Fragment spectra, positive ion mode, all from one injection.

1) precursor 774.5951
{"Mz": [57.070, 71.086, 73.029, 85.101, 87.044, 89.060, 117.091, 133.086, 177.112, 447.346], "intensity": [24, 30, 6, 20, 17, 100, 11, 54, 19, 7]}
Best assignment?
[M+NH4]+ of C39H80O13; a weak lead is CCCCCCCCCCCCCCCOCCOCCOCCOCCOCCOCCOCCOCCOCCOCCOCCOCCO or something close to it. Likely class: Organooxygen compounds. RT 314 s.
Ranked candidates for C39H80O13 [M+NH4]+: CCCCCCCCCCCCCCCOCCOCCOCCOCCOCCOCCOCCOCCOCCOCCOCCOCCO, p=0.56; other, p=0.44
Peaks: 177.112 C8H17O4+; 133.086 C6H13O3+; 117.091 C6H13O2+; 89.060 C4H9O2+; 87.044 C4H7O2+; 85.101 C6H13+; 73.029 C3H5O2+; 71.086 C5H11+; 57.070 C4H9+

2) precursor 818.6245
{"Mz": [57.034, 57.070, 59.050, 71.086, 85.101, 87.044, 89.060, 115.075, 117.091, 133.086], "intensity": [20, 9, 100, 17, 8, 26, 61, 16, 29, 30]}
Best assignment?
C41H88NO14+; most likely C41H84O14 as [M+NH4]+. No structure assigned. A better scan would help confirm this. RT 314 s.
Ranked candidates for C41H84O14 [M+NH4]+: CCCCCCCCCCCCOCC(C)OCC(C)OCC(C)OCCOCCOCCOCCOCCOCCOCCOCCOCCOCCO (in silico), p=0.13; CCCCCCCCCCCCCCCOCCOCCOCCOCCOCCOCCOCCOCCOCCOCCOCCOCCOCCO, p=0.04; other, p=0.83
Peaks: 133.086 C6H13O3+; 117.091 C6H13O2+; 115.075 C6H11O2+; 89.060 C4H9O2+; 87.044 C4H7O2+; 85.101 C6H13+; 71.086 C5H11+; 59.050 C3H7O+; 57.070 C4H9+; 57.034 C3H5O+

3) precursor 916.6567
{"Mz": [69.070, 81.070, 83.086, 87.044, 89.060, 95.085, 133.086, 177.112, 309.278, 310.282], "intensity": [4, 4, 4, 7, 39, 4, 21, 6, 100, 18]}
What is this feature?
Likely CCCCCCCCC=CCCCCCCCC(=O)OCCOCCOCCOCCOCCOCCOCCOCCOCCOCCOCCOCCOCCOCCO or a close isomer (C46H90O16, [M+NH4]+). RT 314 s.
Ranked candidates for C46H90O16 [M+NH4]+: CCCCCCCCC=CCCCCCCCC(=O)OCCOCCOCCOCCOCCOCCOCCOCCOCCOCCOCCOCCOCCOCCO, p=0.74; other, p=0.26
Peaks: 309.278 C20H37O2+; 177.112 C8H17O4+; 133.086 C6H13O3+; 95.085 C7H11+; 89.060 C4H9O2+; 87.044 C4H7O2+; 81.070 C6H9+

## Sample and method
Source: Homo sapiens
Acquired on: Q Exactive
Study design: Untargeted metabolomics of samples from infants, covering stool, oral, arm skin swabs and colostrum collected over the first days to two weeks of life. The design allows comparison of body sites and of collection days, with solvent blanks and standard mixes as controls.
Run details: extract: ethanol-water (9:1); method: C18 reverse phase, positive ESI, Q Exactive; time: day 5; material: arm skin swab
